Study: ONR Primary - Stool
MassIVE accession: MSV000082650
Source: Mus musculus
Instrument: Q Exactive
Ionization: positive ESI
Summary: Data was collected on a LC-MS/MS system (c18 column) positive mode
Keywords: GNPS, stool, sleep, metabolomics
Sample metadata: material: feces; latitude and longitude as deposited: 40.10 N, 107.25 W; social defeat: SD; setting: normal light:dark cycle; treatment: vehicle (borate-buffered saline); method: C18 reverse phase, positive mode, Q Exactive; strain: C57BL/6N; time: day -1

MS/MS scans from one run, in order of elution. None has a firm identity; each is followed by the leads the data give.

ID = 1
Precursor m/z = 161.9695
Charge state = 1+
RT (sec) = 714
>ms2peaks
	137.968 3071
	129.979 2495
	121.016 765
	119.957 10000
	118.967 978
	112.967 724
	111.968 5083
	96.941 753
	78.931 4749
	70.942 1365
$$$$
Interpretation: Reads as inorganic or metal-containing ion.

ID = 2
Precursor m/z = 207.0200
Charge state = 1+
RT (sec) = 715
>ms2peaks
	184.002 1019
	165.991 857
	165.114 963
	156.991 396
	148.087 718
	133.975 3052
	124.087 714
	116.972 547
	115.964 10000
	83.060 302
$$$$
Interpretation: No annotation.

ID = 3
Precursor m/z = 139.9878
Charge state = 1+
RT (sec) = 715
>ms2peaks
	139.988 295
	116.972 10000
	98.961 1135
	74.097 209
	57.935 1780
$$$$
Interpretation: Reads as inorganic or metal-containing ion. A better scan would help confirm this.

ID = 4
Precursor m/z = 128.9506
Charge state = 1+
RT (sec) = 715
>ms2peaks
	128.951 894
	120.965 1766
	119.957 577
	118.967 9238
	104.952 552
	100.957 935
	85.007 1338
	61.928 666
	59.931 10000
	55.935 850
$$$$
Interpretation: Reads as inorganic or metal-containing ion.

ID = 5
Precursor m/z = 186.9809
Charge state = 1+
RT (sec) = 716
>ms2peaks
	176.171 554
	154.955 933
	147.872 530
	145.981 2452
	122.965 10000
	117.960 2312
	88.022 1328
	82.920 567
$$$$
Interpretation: Reads as inorganic or metal-containing ion.

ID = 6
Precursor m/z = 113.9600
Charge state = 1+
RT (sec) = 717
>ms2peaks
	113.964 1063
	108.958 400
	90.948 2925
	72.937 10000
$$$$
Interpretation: Reads as inorganic or metal-containing ion.

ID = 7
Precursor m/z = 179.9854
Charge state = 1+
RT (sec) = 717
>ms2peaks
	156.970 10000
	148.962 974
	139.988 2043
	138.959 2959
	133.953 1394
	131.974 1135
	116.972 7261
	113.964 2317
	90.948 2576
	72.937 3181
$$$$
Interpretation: Likely iron adduct ion: FeC5H6N3O+.

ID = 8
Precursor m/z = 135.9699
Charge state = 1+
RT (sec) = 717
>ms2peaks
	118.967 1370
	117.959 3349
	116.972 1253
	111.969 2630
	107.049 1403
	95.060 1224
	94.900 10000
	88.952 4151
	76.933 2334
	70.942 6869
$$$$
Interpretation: Reads as inorganic or metal-containing ion.

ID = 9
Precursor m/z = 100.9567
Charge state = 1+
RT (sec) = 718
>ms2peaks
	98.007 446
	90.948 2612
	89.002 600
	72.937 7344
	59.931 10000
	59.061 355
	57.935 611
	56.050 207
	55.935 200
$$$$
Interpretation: Reads as inorganic or metal-containing ion.

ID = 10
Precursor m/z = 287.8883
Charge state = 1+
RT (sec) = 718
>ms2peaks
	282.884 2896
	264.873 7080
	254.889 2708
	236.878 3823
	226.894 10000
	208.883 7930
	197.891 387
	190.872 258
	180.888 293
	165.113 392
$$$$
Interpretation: Reads as inorganic or metal-containing ion.

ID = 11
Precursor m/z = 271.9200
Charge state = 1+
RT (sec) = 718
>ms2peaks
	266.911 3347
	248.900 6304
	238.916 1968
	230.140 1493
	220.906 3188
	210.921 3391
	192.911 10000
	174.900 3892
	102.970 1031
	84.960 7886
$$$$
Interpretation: Reads as inorganic or metal-containing ion.

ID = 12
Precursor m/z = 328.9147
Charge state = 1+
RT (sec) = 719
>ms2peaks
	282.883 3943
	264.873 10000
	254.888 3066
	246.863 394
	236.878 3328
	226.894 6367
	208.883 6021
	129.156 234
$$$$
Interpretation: Reads as inorganic or metal-containing ion.

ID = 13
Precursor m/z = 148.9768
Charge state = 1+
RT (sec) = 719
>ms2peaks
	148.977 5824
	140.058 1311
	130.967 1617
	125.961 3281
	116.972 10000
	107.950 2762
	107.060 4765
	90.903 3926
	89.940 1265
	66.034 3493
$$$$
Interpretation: Reads as inorganic or metal-containing ion.

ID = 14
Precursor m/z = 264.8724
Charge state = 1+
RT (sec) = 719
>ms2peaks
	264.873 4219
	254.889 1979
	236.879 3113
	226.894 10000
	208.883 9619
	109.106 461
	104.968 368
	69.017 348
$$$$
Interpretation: Reads as inorganic or metal-containing ion.

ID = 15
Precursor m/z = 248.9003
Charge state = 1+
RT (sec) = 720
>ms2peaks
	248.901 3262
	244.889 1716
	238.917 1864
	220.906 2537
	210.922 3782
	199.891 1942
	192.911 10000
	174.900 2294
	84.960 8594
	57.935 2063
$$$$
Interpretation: Reads as inorganic or metal-containing ion.
